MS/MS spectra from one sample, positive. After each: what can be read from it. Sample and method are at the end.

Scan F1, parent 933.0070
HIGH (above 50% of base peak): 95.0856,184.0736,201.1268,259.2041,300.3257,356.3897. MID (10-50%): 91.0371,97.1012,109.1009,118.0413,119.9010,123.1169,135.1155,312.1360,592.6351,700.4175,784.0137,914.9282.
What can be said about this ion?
Fragments with one fitting formula: 123.1169 C9H15+, 109.1009 C8H13+, 97.1012 C7H13+, 95.0856 C7H11+. No formula scored well. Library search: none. RT = 4465 s

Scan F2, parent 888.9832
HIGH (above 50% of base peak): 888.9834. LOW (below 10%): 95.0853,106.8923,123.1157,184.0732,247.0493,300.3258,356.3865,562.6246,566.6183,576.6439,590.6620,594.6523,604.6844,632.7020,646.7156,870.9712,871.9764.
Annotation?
Mass differences fit H2O to 870.9712. Fragments with one fitting formula: 95.0853 C7H11+. No formula scored well. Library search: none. RT = 4480 s

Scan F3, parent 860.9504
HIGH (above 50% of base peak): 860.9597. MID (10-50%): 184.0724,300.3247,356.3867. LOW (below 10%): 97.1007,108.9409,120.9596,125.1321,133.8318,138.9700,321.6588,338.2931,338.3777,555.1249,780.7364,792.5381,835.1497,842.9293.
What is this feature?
Fragments with one fitting formula: 125.1321 C9H17+, 97.1007 C7H13+. No formula scored well. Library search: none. RT = 4482 s

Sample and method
Organism: Homo sapiens
Acquired on: LTQ Orbitrap Velos
Study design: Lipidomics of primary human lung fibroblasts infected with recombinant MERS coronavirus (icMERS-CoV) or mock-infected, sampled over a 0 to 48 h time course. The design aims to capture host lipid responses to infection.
Sample metadata: method: lipidomics LC-MS/MS, HSST3 column, positive mode; material: primary lung fibroblasts; treatment: icMERS-CoV infection; time: 0 h
Study: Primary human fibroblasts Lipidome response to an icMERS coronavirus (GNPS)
